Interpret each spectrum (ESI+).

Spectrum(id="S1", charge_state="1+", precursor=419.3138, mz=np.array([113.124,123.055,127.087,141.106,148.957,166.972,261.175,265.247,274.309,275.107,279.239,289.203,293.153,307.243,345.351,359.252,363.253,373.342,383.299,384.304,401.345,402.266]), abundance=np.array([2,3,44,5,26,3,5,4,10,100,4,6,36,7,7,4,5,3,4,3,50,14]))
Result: Ion formula C26H43O4+; adduct and structure open. A better scan would help confirm this. Some main peaks are unassigned, so the spectrum may be mixed. Retention time: 2933 s.

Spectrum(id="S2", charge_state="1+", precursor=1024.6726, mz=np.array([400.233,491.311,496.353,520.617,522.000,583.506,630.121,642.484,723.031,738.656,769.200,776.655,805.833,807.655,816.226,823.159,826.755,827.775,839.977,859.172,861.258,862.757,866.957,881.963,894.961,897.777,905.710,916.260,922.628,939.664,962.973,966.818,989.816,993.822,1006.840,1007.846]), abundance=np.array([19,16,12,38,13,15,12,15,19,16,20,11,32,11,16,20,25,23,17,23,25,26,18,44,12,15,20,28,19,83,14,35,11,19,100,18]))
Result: Ion formula probably C52H98NO18+. Another ion of the same compound would help confirm this. Some main peaks are unassigned, so the spectrum may be mixed. Retention time: 2938 s.

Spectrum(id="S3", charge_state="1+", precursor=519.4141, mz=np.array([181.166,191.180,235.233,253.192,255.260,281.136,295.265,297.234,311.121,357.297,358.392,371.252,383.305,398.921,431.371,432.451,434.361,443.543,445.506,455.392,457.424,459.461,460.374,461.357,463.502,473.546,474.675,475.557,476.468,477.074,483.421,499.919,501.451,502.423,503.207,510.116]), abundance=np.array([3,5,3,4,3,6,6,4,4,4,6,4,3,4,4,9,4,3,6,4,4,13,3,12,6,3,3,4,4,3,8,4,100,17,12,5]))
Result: Ion formula probably C31H55N2O4+. A better scan would help confirm this. Some main peaks are unassigned, so the spectrum may be mixed. Retention time: 2946 s.

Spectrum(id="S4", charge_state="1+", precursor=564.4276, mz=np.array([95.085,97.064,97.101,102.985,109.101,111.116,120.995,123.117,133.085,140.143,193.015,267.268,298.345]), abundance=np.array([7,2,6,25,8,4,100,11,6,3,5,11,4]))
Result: Likely formula C30H58O6S ([M+NH4]+, ion C30H62NO6S+). (p = 0.80). Retention time: 2962 s.
Possible structures for C30H58O6S [M+NH4]+ (probability): Propanoic acid, 3,3'-sulfonylbis-, didodecyl ester, CCCCCCCCCCCCOC(=O)CCS(=O)(=O)CCC(=O)OCCCCCCCCCCCC, p=0.46; other, p=0.54
Fragment ions: 267.268 = C18H35O+; 193.015 = C6H9O5S+; 123.117 = C9H15+; 120.995 = C3H5O3S+; 109.101 = C8H13+; 102.985 = C3H3O2S+; 97.101 = C7H13+; 95.085 = C7H11+

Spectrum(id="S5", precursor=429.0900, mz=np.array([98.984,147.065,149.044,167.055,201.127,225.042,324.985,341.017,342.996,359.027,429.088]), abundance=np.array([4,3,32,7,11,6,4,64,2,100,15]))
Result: Likely siloxane background ion. (p = 0.95). Retention time: 2966 s.

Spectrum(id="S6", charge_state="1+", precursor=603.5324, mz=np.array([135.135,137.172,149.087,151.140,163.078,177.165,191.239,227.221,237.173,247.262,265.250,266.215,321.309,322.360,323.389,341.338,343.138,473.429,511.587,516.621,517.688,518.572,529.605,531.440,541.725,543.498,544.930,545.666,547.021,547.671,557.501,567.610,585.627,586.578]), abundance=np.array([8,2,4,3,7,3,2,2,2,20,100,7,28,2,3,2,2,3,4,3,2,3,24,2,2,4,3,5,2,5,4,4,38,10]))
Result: Ion formula C39H71O4+; adduct and structure open. A better scan would help confirm this. Some main peaks are unassigned, so the spectrum may be mixed. Retention time: 2970 s.

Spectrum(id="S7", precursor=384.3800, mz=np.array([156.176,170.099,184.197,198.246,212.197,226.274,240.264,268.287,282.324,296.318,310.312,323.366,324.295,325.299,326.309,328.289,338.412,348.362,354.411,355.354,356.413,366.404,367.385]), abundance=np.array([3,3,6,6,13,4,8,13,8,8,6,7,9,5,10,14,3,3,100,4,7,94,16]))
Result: Ion formula probably C24H50NO2+. A better scan would help confirm this. Retention time: 2975 s.

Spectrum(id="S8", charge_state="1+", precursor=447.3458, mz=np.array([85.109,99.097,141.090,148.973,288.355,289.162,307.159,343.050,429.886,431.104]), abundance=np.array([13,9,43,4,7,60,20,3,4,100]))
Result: Ion formula probably C28H47O4+. Some main peaks are unassigned, so the spectrum may be mixed. Retention time: 2981 s.

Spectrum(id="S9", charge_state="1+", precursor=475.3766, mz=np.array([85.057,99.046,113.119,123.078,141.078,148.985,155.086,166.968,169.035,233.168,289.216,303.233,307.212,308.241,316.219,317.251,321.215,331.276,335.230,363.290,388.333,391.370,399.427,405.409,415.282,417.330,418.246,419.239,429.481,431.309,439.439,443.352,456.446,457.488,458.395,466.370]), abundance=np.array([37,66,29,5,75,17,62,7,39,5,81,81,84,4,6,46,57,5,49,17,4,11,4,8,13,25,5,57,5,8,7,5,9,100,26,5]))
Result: Ion formula probably C30H51O4+. Some main peaks are unassigned, so the spectrum may be mixed. Retention time: 3001 s.

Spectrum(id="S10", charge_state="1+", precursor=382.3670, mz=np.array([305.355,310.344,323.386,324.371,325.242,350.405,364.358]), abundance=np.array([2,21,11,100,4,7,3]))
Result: Ion formula probably C24H48NO2+. Some main peaks are unassigned, so the spectrum may be mixed. Retention time: 3007 s.

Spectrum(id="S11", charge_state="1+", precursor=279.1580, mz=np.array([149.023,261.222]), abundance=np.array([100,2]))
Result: [M+H]+ of C16H22O4; a weak lead is Dibutyl phthalate, CCCCOC(=O)c1ccccc1C(=O)OCCCC or something close to it. Likely class: Benzene and substituted derivatives. (p = 0.52). Retention time: 3014 s.
Possible structures for C16H22O4 [M+H]+ (probability): Dibutyl phthalate, CCCCOC(=O)c1ccccc1C(=O)OCCCC, p=0.52; Diisobutyl phthalate, CC(C)COC(=O)c1ccccc1C(=O)OCC(C)C, p=0.07; MEHP, CCCCC(CC)COC(=O)c1ccccc1C(=O)O, p=0.05; other, p=0.36
Fragment ions: 149.023 = C8H5O3+ loss of C8H18O

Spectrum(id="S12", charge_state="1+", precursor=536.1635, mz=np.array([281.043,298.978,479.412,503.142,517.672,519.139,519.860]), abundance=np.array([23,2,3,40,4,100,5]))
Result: Likely siloxane background ion. A better scan would help confirm this. (p = 0.93). Retention time: 3031 s.

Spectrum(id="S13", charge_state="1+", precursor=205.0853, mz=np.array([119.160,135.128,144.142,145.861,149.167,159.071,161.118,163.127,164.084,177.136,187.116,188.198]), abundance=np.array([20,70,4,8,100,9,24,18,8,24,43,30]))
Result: Ion formula probably C12H13O3+. A better scan would help confirm this. Some main peaks are unassigned, so the spectrum may be mixed. Retention time: 3032 s.

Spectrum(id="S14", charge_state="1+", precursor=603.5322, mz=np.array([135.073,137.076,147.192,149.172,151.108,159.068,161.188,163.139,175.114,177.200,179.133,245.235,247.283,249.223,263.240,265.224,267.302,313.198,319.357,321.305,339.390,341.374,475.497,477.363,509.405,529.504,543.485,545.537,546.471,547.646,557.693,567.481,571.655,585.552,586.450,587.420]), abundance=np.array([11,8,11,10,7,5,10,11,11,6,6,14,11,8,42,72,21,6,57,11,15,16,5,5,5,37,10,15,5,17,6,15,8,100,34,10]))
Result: Ion formula probably C39H71O4+. Some main peaks are unassigned, so the spectrum may be mixed. Retention time: 3039 s.

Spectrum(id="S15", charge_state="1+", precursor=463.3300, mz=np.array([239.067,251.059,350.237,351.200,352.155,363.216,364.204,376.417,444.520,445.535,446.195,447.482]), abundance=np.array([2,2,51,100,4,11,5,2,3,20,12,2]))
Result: Ion formula C30H43N2O2+; adduct and structure open. A better scan would help confirm this. Retention time: 3045 s.

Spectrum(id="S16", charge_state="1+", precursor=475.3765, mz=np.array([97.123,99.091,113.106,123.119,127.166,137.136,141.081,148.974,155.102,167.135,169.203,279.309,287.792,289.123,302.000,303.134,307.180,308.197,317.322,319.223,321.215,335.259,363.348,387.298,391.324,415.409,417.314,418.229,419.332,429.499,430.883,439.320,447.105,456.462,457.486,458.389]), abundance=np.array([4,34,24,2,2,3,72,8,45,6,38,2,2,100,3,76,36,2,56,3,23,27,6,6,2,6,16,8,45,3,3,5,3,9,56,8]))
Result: Ion formula probably C30H51O4+. A better scan would help confirm this. Some main peaks are unassigned, so the spectrum may be mixed. Retention time: 3063 s.

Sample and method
Species: Homo sapiens
Mass spectrometer: LTQ Orbitrap Velos
Preparation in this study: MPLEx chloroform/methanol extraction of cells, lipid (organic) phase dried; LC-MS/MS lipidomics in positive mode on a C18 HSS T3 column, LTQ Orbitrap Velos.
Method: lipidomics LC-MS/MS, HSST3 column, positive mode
Treatment: icMERS-CoV infection
Time: 0 h
Material: primary lung fibroblasts
Project: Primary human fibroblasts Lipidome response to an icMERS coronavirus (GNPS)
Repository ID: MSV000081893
